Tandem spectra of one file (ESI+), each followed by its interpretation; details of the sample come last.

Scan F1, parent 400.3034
BIG PEAKS: 271.1515 [C14H23O5+]	383.2819	121.0615	384.2864
MID-SIZE PEAKS: 165.0925	272.1516	133.0845	233.1986	277.2182	234.0468	273.1680 [C14H25O5+]	400.3026 [C22H42NO5+ (precursor)]	234.1993	285.8161	122.0660	209.1033	221.1356	163.0712	354.2207	210.1134 [C11H16NO3+]	278.2207	183.1028
[M+NH4]+ of C22H38O5; best candidate, uncertain: Triton X-45(n=4), CC(C)(C)CC(C)(C)c1ccc(OCCOCCOCCOCCO)cc1. This scan alone may not settle the call. Observed at 867 s.
Chance of each structure for C22H38O5 [M+NH4]+: Triton X-45(n=4), CC(C)(C)CC(C)(C)c1ccc(OCCOCCOCCOCCO)cc1 59% | other 41%

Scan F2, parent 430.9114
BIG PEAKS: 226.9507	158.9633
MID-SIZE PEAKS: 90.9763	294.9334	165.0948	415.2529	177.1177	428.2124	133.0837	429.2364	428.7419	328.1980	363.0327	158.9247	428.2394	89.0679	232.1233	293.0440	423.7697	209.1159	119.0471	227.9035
Reads as inorganic or metal-containing ion. This scan alone may not settle the call. Observed at 874 s.

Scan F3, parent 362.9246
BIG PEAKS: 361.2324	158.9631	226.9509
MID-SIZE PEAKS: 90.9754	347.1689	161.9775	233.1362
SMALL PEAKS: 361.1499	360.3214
Reads as inorganic or metal-containing ion. Observed at 874 s.

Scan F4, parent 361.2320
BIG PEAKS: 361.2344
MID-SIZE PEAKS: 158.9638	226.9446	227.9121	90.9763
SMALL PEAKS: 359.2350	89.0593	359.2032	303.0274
Ion formula probably C20H34NaO4+. This scan alone may not settle the call. Observed at 872 s.

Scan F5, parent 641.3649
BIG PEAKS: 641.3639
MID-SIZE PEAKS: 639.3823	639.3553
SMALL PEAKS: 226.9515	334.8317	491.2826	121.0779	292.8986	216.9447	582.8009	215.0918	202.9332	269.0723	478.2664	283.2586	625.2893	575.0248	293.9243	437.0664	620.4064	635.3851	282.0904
Composition C32H58KO10+; not identified further. This ion alone may not settle the call. Observed at 874 s.

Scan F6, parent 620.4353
BIG PEAKS: 620.4352 [C32H62NO10+ (precursor)]
MID-SIZE PEAKS: 603.4068 [C32H59O10+]	233.1889 [C16H25O+]	133.0850 [C6H13O3+]	277.2153 [C18H29O2+]	604.4116
SMALL PEAKS: 89.0580 [C4H9O2+]	177.1115 [C8H17O4+]	121.0636 [C8H9O+]	278.2207	491.2814 [C24H43O10+]	165.0912 [C10H13O2+]	605.4150	221.1375 [C10H21O5+]	209.1148 [C12H17O3+]	321.2435	147.0805 [C10H11O+]	234.1955
[M+NH4]+ of C32H58O10; best candidate, uncertain: Igepal CA, CC(C)(C)CC(C)(C)c1ccc(OCCOCCOCCOCCOCCOCCOCCOCCOCCO)cc1. Likely class: Benzene and substituted derivatives. Observed at 874 s.
Chance of each structure for C32H58O10 [M+NH4]+: Igepal CA, CC(C)(C)CC(C)(C)c1ccc(OCCOCCOCCOCCOCCOCCOCCOCCOCCO)cc1 60% | CCCCCCCCc1ccc(OCCOCCOCCOCCOCCOCCOCCOCCOCCO)cc1 13% | other 27%

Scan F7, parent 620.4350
BIG PEAKS: 620.4356 [C32H62NO10+ (precursor)]
MID-SIZE PEAKS: 603.4077 [C32H59O10+]	604.4117	133.0852 [C6H13O3+]	277.2151 [C18H29O2+]
SMALL PEAKS: 233.1898 [C16H25O+]	89.0575	121.0646 [C8H9O+]	177.1104 [C8H17O4+]	165.0912 [C10H13O2+]	234.1903	605.4218	491.2841 [C24H43O10+]	278.2180	321.2410 [C20H33O3+]	147.0778	131.0699 [C6H11O3+]	221.1369 [C10H21O5+]	492.2869
[M+NH4]+ of C32H58O10; best candidate, uncertain: Igepal CA, CC(C)(C)CC(C)(C)c1ccc(OCCOCCOCCOCCOCCOCCOCCOCCOCCO)cc1. Likely class: Benzene and substituted derivatives. Observed at 873 s.
Chance of each structure for C32H58O10 [M+NH4]+: Igepal CA, CC(C)(C)CC(C)(C)c1ccc(OCCOCCOCCOCCOCCOCCOCCOCCOCCO)cc1 60% | CCCCCCCCc1ccc(OCCOCCOCCOCCOCCOCCOCCOCCOCCO)cc1 13% | other 27%

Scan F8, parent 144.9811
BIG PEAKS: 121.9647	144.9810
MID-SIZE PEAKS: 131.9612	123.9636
Reads as inorganic or metal-containing ion. Observed at 876 s.

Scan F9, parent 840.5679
BIG PEAKS: 840.5681 [C42H82NO15+ (precursor)]
MID-SIZE PEAKS: 89.0586 [C4H9O2+]	133.0857 [C6H13O3+]	233.1886 [C16H25O+]	277.2126 [C18H29O2+]	669.4241	191.1083	670.4139	147.0771	165.0856	121.0647 [C8H9O+]	823.5535	87.0455	507.2845	127.0422	226.9528
SMALL PEAKS: 175.0966 [C8H15O4+]	259.2089	219.1164 [C17H15+]	149.0925	234.1963	320.2421 [C16H34NO5+]
Composition C42H82NO15+; not identified further. This scan alone may not settle the call. Observed at 869 s.

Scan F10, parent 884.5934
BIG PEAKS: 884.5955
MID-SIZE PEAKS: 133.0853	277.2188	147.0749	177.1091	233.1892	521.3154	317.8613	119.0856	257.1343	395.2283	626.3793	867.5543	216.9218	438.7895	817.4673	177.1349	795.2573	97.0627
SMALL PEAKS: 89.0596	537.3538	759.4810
Small ions: 147.0749 C5H11N2O3+, 119.0856 C9H11+, 89.0596 C4H9O2+. Observed at 870 s.

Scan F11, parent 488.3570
BIG PEAKS: 488.3566 [C26H50NO7+ (precursor)]	471.3298 [C26H47O7+]
MID-SIZE PEAKS: 359.2046 [C18H31O7+]	472.3326	133.0846	277.2163	233.1888 [C16H25O+]	121.0639 [C8H9O+]	165.0905 [C10H13O2+]	177.1111	89.0584
SMALL PEAKS: 473.3391
[M+NH4]+ of C26H46O7, probably CC(C)(C)CC(C)(C)c1ccc(OCCOCCOCCOCCOCCOCCO)cc1. Likely class: Benzene and substituted derivatives. Observed at 864 s.
Chance of each structure for C26H46O7 [M+NH4]+: CC(C)(C)CC(C)(C)c1ccc(OCCOCCOCCOCCOCCOCCO)cc1 77% | other 23%

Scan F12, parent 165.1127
BIG PEAKS: 165.1122 [C8H13N4+ (precursor)]	148.0869 [C8H10N3+]
MID-SIZE PEAKS: 124.0869 [C6H10N3+]	107.0594 [C6H7N2+]
SMALL PEAKS: 149.1035	147.0901	147.0512	149.0878
Ion formula probably C8H13N4+. This scan alone may not settle the call. Observed at 876 s.

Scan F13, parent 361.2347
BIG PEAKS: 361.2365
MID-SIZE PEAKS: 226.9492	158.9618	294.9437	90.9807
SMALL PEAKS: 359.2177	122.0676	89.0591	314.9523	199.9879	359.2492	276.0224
Ion formula probably C20H34NaO4+. This scan alone may not settle the call. Observed at 864 s.

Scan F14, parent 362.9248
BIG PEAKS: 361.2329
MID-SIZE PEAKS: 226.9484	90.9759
Reads as inorganic or metal-containing ion. This scan alone may not settle the call. Observed at 871 s.

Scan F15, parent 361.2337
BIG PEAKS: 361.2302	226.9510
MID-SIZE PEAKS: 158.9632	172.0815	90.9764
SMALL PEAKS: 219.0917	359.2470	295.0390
Ion formula probably C20H34NaO4+. This scan alone may not settle the call. Observed at 873 s.

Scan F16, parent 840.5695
BIG PEAKS: 840.5645 [C42H82NO15+ (precursor)]
MID-SIZE PEAKS: 233.1897 [C16H25O+]	277.2148 [C18H29O2+]	133.0846 [C6H13O3+]	823.5402 [C42H79O15+]	89.0573	670.4286 [C32H64NO13+]	226.9502	669.4175	121.0630 [C8H9O+]	163.1105 [C11H15O+]	287.1396 [C21H19O+]
SMALL PEAKS: 566.8793	498.9014	204.1576 [C10H22NO3+]	713.4405	157.1043	278.2201	469.9134	715.4398 [C34H67O15+]	279.1608	430.9180
Composition C42H82NO15+; not identified further. This scan alone may not settle the call. Observed at 872 s.

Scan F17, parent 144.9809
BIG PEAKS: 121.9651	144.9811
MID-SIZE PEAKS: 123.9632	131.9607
Reads as inorganic or metal-containing ion. Observed at 875 s.

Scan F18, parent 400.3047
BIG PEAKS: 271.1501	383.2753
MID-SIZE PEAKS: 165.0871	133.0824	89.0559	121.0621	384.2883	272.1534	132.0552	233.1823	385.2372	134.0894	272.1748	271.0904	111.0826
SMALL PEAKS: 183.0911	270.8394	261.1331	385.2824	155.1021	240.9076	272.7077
Composition C22H42NO5+; not identified further. This scan alone may not settle the call. Some main peaks are unassigned, so the spectrum may be mixed. Observed at 868 s.

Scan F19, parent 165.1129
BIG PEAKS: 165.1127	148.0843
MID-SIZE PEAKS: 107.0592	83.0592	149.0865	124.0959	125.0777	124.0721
Ion formula probably C8H13N4+. Observed at 874 s.

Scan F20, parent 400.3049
BIG PEAKS: 271.1508 [C14H23O5+]	383.2813 [C22H39O5+]	89.0568	384.2927
MID-SIZE PEAKS: 121.0628 [C8H9O+]	272.1578	165.0913 [C10H13O2+]	400.3022 [C22H42NO5+ (precursor)]	226.9430	177.1146	87.0452 [C4H7O2+]	183.0836	277.2171	384.2339	271.2143	277.0679	333.0941	150.0671	352.0194	233.1743 [C12H25O4+]	241.0999	122.0615
Ion formula probably C22H42NO5+. Observed at 870 s.

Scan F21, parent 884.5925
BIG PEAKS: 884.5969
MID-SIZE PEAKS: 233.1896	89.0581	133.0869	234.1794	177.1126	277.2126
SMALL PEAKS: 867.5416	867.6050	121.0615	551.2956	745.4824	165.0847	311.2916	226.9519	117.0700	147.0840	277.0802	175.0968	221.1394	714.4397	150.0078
Small ions: 117.0700 C9H9+, 89.0581 C4H9O2+. Observed at 872 s.

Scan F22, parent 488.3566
BIG PEAKS: 488.3569 [C26H50NO7+ (precursor)]	471.3305 [C26H47O7+]
MID-SIZE PEAKS: 359.2050 [C18H31O7+]	472.3341	277.2145	89.0576	133.0851	121.0629 [C8H9O+]	233.1896 [C16H25O+]	165.0903 [C10H13O2+]	177.1122	360.2098
[M+NH4]+ of C26H46O7, probably CC(C)(C)CC(C)(C)c1ccc(OCCOCCOCCOCCOCCOCCO)cc1. Likely class: Benzene and substituted derivatives. Observed at 865 s.
Chance of each structure for C26H46O7 [M+NH4]+: CC(C)(C)CC(C)(C)c1ccc(OCCOCCOCCOCCOCCOCCO)cc1 77% | other 23%

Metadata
Species: Citrus sinensis
Instrument: maXis 4G
Study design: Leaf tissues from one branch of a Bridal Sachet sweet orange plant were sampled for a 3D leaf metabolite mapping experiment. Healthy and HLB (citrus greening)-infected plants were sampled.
Material: leaf
Extract: ethanol (100%)
Data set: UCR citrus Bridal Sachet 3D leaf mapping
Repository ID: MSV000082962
